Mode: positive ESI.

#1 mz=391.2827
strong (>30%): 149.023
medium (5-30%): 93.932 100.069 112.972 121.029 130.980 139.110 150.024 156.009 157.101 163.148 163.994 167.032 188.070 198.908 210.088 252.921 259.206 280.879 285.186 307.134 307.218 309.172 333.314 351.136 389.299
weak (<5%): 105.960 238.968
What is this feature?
C24H39O4+; most likely C24H38O4 as [M+H]+. No structure assigned. It comes off at 1.7 min.
Assigned peaks: 121.029: C7H5O2+; 139.110: C9H15O+; 149.023: C8H5O3+; 157.101: C12H13+; 163.148: C12H19+; 167.032: C8H7O4+; 259.206: C18H27O+

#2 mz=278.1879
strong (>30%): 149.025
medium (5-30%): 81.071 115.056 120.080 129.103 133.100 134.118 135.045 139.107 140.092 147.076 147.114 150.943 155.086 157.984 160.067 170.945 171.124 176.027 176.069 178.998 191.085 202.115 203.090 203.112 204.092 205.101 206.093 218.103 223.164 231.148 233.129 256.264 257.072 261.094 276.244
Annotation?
Low-mass fragments fit 134.118 C6H16NO2+, 129.103 C6H13N2O+, 120.080 C8H10N+. Ranked ion formulas (unconfirmed): C20H24N+ (score 0.12, explains 26%). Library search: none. It comes off at 3.4 min.

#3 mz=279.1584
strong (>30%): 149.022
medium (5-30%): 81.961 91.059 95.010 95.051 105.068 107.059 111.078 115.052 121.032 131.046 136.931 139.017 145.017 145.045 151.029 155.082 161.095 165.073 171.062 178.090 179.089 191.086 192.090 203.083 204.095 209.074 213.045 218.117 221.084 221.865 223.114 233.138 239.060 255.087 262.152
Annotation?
C16H23O4+; most likely C16H22O4 as [M+H]+. No structure assigned. Some main peaks are unassigned, so the spectrum may be mixed. It comes off at 4.2 min.

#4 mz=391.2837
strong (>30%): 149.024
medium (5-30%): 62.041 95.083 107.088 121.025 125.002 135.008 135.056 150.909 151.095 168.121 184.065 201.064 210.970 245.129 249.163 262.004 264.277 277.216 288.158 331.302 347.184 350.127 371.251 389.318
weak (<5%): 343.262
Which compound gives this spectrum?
C24H39O4+; most likely C24H38O4 as [M+H]+. No structure assigned. Some main peaks are unassigned, so the spectrum may be mixed. It comes off at 8.4 min.

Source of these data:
Source given for the study: Homo sapiens
MS platform: maXis
Study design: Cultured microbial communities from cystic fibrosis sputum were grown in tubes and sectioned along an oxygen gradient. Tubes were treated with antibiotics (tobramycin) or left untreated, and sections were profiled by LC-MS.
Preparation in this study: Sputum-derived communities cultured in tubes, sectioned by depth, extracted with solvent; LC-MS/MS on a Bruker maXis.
Run details: material: sputum culture section
Data set: 3D WinCF Tubes
Tags: cystic fibrosis
MassIVE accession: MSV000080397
